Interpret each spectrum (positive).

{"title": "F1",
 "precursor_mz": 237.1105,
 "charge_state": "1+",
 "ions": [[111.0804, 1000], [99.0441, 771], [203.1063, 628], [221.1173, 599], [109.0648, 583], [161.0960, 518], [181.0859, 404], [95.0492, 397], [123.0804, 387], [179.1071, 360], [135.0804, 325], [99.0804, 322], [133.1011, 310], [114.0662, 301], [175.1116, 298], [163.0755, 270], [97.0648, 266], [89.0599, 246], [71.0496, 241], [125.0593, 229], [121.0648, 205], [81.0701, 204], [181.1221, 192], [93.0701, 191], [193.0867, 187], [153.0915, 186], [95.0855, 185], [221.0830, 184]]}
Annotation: Tentative composition C13H17O4+. This scan alone may not settle the call. Retention time: 123 s.
Peak formulas, by exact mass: 71.0496 C4H7O+ (C9H10O3 lost) | 81.0701 C6H9+ (C7H8O4 lost) | 89.0599 C4H9O2+ (C9H8O2 lost) | 93.0701 C7H9+ (C6H8O4 lost) | 95.0492 C6H7O+ (C7H10O3 lost) | 95.0855 C7H11+ (C6H6O4 lost) | 97.0648 C6H9O+ (C7H8O3 lost) | 99.0441 C5H7O2+ (C8H10O2 lost) | 99.0804 C6H11O+ (C7H6O3 lost) | 109.0648 C7H9O+ (C6H8O3 lost) | 111.0804 C7H11O+ (C6H6O3 lost) | 121.0648 C8H9O+ (C5H8O3 lost) | 125.0593 C7H9O2+ (C6H8O2 lost) | 135.0804 C9H11O+ (C4H6O3 lost) | 153.0915 C9H13O2+ (C4H4O2 lost) | 161.0960 C11H13O+ (C2H4O3 lost) | 163.0755 C10H11O2+ (C3H6O2 lost) | 175.1116 C12H15O+ (CH2O3 lost) | 179.1071 C11H15O2+ (C2H2O2 lost) | 181.0859 C10H13O3+ (C3H4O lost) | 181.1221 C11H17O2+ (C2O2 lost) | 193.0867 C11H13O3+ (C2H4O lost)

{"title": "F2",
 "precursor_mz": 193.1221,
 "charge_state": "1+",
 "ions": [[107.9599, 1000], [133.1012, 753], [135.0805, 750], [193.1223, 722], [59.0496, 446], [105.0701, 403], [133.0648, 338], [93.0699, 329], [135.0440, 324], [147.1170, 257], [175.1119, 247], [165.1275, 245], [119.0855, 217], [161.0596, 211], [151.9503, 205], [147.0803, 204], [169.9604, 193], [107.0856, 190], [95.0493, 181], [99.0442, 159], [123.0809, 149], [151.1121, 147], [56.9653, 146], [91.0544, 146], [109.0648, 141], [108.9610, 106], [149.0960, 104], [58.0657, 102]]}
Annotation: The ion is C12H17O2+. Retention time: 118 s.
Peak formulas, by exact mass: 59.0496 C3H7O+ (C9H10O lost) | 91.0544 C7H7+ (C5H10O2 lost) | 93.0699 C7H9+ (C5H8O2 lost) | 95.0493 C6H7O+ (C6H10O lost) | 99.0442 C5H7O2+ (C7H10 lost) | 105.0701 C8H9+ (C4H8O2 lost) | 107.0856 C8H11+ (C4H6O2 lost) | 109.0648 C7H9O+ (C5H8O lost) | 119.0855 C9H11+ (C3H6O2 lost) | 133.0648 C9H9O+ (C3H8O lost) | 135.0440 C8H7O2+ (C4H10 lost) | 135.0805 C9H11O+ (C3H6O lost) | 147.0803 C10H11O+ (C2H6O lost) | 147.1170 C11H15+ (CH2O2 lost) | 149.0960 C10H13O+ (C2H4O lost) | 151.1121 C10H15O+ (C2H2O lost) | 165.1275 C11H17O+ (CO lost) | 175.1119 C12H15O+ (H2O lost) | 193.1223 C12H17O2+ precursor
Candidates for C12H18O3 [M+H-H2O]+, with the chance of each: 0.11 Jasmonic acid, CCC=CCC1C(=O)CCC1CC(=O)O | 0.89 not listed

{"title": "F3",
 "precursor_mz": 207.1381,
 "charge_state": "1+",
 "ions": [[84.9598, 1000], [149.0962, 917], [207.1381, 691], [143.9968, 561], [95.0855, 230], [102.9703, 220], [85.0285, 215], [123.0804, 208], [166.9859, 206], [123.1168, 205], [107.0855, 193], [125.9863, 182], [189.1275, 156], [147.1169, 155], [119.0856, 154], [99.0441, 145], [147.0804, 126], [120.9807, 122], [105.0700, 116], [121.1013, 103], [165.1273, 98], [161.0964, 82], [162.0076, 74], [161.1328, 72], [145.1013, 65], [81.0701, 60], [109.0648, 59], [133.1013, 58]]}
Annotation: The ion is C13H19O2+. Retention time: 114 s.
Peak formulas, by exact mass: 81.0701 C6H9+ (C7H10O2 lost) | 85.0285 C4H5O2+ (C9H14 lost) | 95.0855 C7H11+ (C6H8O2 lost) | 99.0441 C5H7O2+ (C8H12 lost) | 105.0700 C8H9+ (C5H10O2 lost) | 107.0855 C8H11+ (C5H8O2 lost) | 109.0648 C7H9O+ (C6H10O lost) | 119.0856 C9H11+ (C4H8O2 lost) | 123.1168 C9H15+ (C4H4O2 lost) | 145.1013 C11H13+ (C2H6O2 lost) | 147.0804 C10H11O+ (C3H8O lost) | 147.1169 C11H15+ (C2H4O2 lost) | 149.0962 C10H13O+ (C3H6O lost) | 161.0964 C11H13O+ (C2H6O lost) | 161.1328 C12H17+ (CH2O2 lost) | 165.1273 C11H17O+ (C2H2O lost) | 189.1275 C13H17O+ (H2O lost) | 207.1381 C13H19O2+ precursor

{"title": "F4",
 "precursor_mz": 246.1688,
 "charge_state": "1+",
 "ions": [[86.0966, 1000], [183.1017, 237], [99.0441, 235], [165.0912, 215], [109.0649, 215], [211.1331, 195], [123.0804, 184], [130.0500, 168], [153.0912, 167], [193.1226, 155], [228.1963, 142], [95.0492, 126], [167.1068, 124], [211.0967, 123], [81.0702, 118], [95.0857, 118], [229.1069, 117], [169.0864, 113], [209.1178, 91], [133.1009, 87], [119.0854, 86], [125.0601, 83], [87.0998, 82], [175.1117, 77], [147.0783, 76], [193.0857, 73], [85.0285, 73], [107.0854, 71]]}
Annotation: The ion is C12H24NO4+. This scan alone may not settle the call. Retention time: 121 s.
Peak formulas, by exact mass: 81.0702 C6H9+ (C6H15NO4 lost) | 85.0285 C4H5O2+ (C8H19NO2 lost) | 95.0492 C6H7O+ (C6H17NO3 lost) | 95.0857 C7H11+ (C5H13NO4 lost) | 99.0441 C5H7O2+ (C7H17NO2 lost) | 107.0854 C8H11+ (C4H13NO4 lost) | 109.0649 C7H9O+ (C5H15NO3 lost) | 119.0854 C9H11+ (C3H13NO4 lost) | 125.0601 C7H9O2+ (C5H15NO2 lost) | 153.0912 C9H13O2+ (C3H11NO2 lost) | 165.0912 C10H13O2+ (C2H11NO2 lost) | 167.1068 C10H15O2+ (C2H9NO2 lost) | 169.0864 C9H13O3+ (C3H11NO lost) | 175.1117 C12H15O+ (H9NO3 lost) | 183.1017 C10H15O3+ (C2H9NO lost) | 193.1226 C12H17O2+ (2 H2O + NH3 lost) | 211.1331 C12H19O3+ (H2O + NH3 lost)

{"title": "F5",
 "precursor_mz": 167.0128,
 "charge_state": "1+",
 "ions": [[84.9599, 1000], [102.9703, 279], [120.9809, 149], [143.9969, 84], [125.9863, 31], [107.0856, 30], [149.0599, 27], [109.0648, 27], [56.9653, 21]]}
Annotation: Reads as inorganic or metal-containing ion. Retention time: 111 s.

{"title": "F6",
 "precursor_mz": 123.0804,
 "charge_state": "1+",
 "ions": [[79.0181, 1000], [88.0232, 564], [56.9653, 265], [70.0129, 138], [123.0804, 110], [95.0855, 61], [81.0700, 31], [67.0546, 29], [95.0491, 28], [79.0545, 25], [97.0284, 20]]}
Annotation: Likely formula C8H10O ([M+H]+, ion C8H11O+). This scan alone may not settle the call. Retention time: 114 s.
Peak formulas, by exact mass: 79.0181 C5H3O+ (C3H8 lost) | 95.0855 C7H11+ (CO lost)

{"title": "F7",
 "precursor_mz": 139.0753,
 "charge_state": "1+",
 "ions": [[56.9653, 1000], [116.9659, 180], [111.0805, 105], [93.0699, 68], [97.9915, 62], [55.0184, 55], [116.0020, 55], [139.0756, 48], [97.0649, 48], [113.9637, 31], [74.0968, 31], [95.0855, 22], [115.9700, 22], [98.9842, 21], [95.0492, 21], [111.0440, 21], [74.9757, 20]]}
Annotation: The ion is C8H11O2+. Another ion of the same compound would help confirm this. Much of the strong signal is not assigned to this ion. Retention time: 117 s.

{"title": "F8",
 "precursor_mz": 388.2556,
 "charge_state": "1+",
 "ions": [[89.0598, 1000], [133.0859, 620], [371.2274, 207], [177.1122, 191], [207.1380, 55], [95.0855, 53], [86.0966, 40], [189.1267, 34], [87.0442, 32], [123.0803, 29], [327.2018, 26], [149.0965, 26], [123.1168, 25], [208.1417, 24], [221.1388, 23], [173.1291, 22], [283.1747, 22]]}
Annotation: [M+NH4]+ of C16H34O9, probably Octaethylene glycol, OCCOCCOCCOCCOCCOCCOCCOCCO. Likely class: Organooxygen compounds. Retention time: 115 s.
Peak formulas, by exact mass: 89.0598 C4H9O2+ from *CCOCCO | 95.0855 C7H11+ | 177.1122 C8H17O4+ from *CCOCCOCCOCCO | 207.1380 C13H19O2+ (C3H19NO7 lost) | 371.2274 C16H35O9+ (NH3 lost)
Candidates for C16H34O9 [M+NH4]+, with the chance of each: 0.74 Octaethylene glycol, OCCOCCOCCOCCOCCOCCOCCOCCO | 0.26 not listed

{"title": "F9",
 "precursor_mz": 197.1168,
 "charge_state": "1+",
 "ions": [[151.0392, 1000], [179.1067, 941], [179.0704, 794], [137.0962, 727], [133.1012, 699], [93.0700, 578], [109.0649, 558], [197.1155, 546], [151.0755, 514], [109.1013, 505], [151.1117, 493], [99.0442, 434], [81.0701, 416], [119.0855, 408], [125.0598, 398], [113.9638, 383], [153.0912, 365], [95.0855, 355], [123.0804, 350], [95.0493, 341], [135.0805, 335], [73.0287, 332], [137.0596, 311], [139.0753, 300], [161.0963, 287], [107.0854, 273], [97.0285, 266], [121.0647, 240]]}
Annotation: Neutral losses: H2O to 179.1067, CH2O2 to 151.1117, C2H6O to 151.0755, C2H4O2 to 137.0962. Small ions: 119.0855 C9H11+, 109.1013 C8H13+, 107.0854 C8H11+, 95.0855 C7H11+, 93.0700 C7H9+, 81.0701 C6H9+, 73.0287 C3H5O2+. Retention time: 117 s.

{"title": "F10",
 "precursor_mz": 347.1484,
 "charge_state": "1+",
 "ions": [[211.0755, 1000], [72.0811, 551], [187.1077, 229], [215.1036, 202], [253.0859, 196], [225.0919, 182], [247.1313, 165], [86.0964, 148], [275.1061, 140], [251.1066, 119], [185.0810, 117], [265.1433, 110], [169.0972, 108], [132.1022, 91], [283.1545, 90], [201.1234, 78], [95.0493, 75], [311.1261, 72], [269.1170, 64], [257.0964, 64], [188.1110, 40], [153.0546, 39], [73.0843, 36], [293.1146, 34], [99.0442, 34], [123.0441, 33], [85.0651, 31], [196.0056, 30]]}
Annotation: Small ions: 132.1022 C6H14NO2+, 86.0964 C5H12N+, 72.0811 C4H10N+. Retention time: 115 s.

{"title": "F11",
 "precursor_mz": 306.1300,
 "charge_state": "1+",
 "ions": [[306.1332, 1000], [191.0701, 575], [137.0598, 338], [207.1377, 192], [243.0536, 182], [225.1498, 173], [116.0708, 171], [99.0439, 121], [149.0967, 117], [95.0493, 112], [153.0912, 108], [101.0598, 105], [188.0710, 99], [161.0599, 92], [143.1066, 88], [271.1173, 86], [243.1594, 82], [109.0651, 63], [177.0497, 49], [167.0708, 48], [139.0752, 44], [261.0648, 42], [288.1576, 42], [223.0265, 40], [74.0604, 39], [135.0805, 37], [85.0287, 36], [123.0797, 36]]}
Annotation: Small ions: 149.0967 C10H13O+, 116.0708 C5H10NO2+, 109.0651 C7H9O+, 85.0287 C4H5O2+, 74.0604 C3H8NO+. Retention time: 110 s.

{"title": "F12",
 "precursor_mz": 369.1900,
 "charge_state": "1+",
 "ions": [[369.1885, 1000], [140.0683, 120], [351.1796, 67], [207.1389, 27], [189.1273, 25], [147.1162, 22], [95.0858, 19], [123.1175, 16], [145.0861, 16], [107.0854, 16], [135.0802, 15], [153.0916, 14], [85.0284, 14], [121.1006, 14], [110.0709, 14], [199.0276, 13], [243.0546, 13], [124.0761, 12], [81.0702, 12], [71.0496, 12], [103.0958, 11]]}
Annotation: The ion is C19H29O7+. This scan alone may not settle the call. Retention time: 115 s.
Peak formulas, by exact mass: 71.0496 C4H7O+ | 81.0702 C6H9+ | 85.0284 C4H5O2+ | 95.0858 C7H11+ | 107.0854 C8H11+ | 123.1175 C9H15+ | 135.0802 C9H11O+ | 145.0861 C7H13O3+ | 147.1162 C11H15+ | 153.0916 C9H13O2+ | 189.1273 C13H17O+ (C6H12O6 lost) | 207.1389 C13H19O2+ (C6H10O5 lost) | 351.1796 C19H27O6+ (H2O lost) | 369.1885 C19H29O7+ precursor

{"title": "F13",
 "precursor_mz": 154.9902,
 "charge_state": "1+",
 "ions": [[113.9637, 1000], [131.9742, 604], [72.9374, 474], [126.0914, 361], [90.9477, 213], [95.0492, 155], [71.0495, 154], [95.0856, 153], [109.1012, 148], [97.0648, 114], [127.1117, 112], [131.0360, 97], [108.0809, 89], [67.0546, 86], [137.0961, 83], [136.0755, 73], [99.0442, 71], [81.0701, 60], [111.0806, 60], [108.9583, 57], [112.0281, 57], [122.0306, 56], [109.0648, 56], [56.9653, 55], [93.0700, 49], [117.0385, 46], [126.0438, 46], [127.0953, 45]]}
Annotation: Reads as iron adduct ion (FeC4H7N2O+). Retention time: 122 s.

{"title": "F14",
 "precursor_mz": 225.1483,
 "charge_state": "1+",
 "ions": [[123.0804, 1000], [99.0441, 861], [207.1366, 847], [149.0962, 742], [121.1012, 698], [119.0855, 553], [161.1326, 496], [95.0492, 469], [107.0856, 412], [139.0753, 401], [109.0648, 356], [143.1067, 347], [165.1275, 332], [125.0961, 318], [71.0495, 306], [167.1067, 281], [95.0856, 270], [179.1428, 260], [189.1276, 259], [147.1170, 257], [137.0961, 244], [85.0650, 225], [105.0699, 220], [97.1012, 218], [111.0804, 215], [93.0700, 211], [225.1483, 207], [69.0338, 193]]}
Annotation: Likely formula C13H20O3 ([M+H]+, ion C13H21O3+). Retention time: 122 s.
Peak formulas, by exact mass: 69.0338 C4H5O+ (C9H16O2 lost) | 71.0495 C4H7O+ (C9H14O2 lost) | 85.0650 C5H9O+ (C8H12O2 lost) | 93.0700 C7H9+ (C6H12O3 lost) | 95.0492 C6H7O+ (C7H14O2 lost) | 95.0856 C7H11+ (C6H10O3 lost) | 97.1012 C7H13+ (C6H8O3 lost) | 99.0441 C5H7O2+ (C8H14O lost) | 105.0699 C8H9+ (C5H12O3 lost) | 107.0856 C8H11+ (C5H10O3 lost) | 109.0648 C7H9O+ (C6H12O2 lost) | 111.0804 C7H11O+ (C6H10O2 lost) | 119.0855 C9H11+ (C4H10O3 lost) | 137.0961 C9H13O+ (C4H8O2 lost) | 139.0753 C8H11O2+ (C5H10O lost) | 143.1067 C8H15O2+ (C5H6O lost) | 147.1170 C11H15+ (C2H6O3 lost) | 149.0962 C10H13O+ (C3H8O2 lost) | 161.1326 C12H17+ (CH2O2 + H2O lost) | 165.1275 C11H17O+ (C2H4O2 lost) | 167.1067 C10H15O2+ (C3H6O lost) | 179.1428 C12H19O+ (CH2O2 lost) | 189.1276 C13H17O+ (2 H2O lost) | 225.1483 C13H21O3+ precursor

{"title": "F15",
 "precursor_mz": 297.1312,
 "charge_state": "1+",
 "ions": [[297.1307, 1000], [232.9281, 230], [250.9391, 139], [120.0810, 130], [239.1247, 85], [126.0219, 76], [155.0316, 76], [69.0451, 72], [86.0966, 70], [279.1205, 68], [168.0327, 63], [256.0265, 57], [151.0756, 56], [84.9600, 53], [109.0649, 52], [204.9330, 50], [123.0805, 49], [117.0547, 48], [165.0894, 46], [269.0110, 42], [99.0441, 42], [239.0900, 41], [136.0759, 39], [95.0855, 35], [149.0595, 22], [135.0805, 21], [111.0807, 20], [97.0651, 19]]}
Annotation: Neutral losses: H2O to 279.1205, C5H8O4 to 165.0894. Small ions: 120.0810 C8H10N+, 117.0547 C5H9O3+, 111.0807 C7H11O+, 97.0651 C6H9O+, 95.0855 C7H11+, 86.0966 C5H12N+, 69.0451 C3H5N2+. Often a marker: 120.0810 (phenylalanine immonium), 86.0966 (leucine or isoleucine immonium); isomers are possible. Retention time: 112 s.

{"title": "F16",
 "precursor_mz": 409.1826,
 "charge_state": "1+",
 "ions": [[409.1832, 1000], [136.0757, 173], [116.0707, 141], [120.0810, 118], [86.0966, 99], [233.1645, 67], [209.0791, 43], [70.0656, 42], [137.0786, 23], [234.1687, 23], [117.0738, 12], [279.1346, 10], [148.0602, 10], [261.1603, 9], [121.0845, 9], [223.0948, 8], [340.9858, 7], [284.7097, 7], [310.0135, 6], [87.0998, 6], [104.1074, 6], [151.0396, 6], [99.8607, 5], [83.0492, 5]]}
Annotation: Small ions: 120.0810 C8H10N+, 116.0707 C5H10NO2+, 86.0966 C5H12N+, 70.0656 C4H8N+. Often a marker: 120.0810 (phenylalanine immonium), 86.0966 (leucine or isoleucine immonium), 70.0656 (proline immonium); isomers are possible. Retention time: 111 s.

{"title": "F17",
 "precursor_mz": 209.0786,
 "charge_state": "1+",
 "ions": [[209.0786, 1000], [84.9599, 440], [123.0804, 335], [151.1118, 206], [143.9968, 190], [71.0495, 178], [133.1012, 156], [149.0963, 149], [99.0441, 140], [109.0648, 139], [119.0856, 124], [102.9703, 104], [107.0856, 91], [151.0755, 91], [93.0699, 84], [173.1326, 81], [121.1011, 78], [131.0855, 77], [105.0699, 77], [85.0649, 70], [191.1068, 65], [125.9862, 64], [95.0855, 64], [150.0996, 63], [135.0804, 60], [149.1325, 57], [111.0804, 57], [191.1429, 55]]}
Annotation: Tentative composition C9H14NaO4+. Retention time: 123 s.

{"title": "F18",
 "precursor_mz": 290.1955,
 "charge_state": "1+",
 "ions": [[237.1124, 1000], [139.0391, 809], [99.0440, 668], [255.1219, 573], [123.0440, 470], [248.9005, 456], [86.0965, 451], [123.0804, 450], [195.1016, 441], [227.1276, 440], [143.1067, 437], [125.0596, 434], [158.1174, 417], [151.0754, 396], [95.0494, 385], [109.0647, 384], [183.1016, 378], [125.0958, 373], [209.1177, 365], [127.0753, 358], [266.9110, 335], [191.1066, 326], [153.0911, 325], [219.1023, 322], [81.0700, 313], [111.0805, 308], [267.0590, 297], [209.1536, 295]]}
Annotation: Tentative composition C14H28NO5+. This scan alone may not settle the call. Retention time: 113 s.
Peak formulas, by exact mass: 81.0700 C6H9+ | 86.0965 C5H12N+ | 95.0494 C6H7O+ (C8H21NO4 lost) | 99.0440 C5H7O2+ (C9H21NO3 lost) | 109.0647 C7H9O+ (C7H19NO4 lost) | 111.0805 C7H11O+ (C7H17NO4 lost) | 123.0440 C7H7O2+ (C7H21NO3 lost) | 125.0596 C7H9O2+ (C7H19NO3 lost) | 127.0753 C7H11O2+ (C7H17NO3 lost) | 139.0391 C7H7O3+ (C7H21NO2 lost) | 143.1067 C8H15O2+ (C6H13NO3 lost) | 151.0754 C9H11O2+ (C5H17NO3 lost) | 153.0911 C9H13O2+ (C5H15NO3 lost) | 158.1174 C8H16NO2+ (C6H12O3 lost) | 191.1066 C12H15O2+ (C2H13NO3 lost) | 195.1016 C11H15O3+ (C3H13NO2 lost) | 209.1177 C12H17O3+ (C2H11NO2 lost) | 209.1536 C13H21O2+ (CH7NO3 lost) | 227.1276 C12H19O4+ (C2H9NO lost)

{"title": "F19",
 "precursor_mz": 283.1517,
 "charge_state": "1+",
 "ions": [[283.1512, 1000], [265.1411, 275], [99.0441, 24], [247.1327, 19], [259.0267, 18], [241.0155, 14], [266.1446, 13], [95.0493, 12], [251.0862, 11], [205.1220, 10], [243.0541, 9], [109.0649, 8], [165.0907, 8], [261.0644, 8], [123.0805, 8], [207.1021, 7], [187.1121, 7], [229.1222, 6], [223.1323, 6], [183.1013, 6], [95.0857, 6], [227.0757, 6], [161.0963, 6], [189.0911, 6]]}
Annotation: Likely formula C13H24O5 ([M+Na]+, ion C13H24NaO5+). Retention time: 123 s.
Peak formulas, by exact mass: 95.0493 C6H7O+ (C7H17NaO4 lost) | 99.0441 C5H7O2+ (C8H17NaO3 lost) | 265.1411 C13H22NaO4+ (H2O lost) | 283.1512 C13H24NaO5+ precursor

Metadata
Source: Homo sapiens
Instrument: Q Exactive
Material: vagina
Clinical group: healthy
Extract: ethanol-water (9:1)
Method: C18 positive ESI, Q Exactive
Title: Amerindians UrbanizationGradient
Accession: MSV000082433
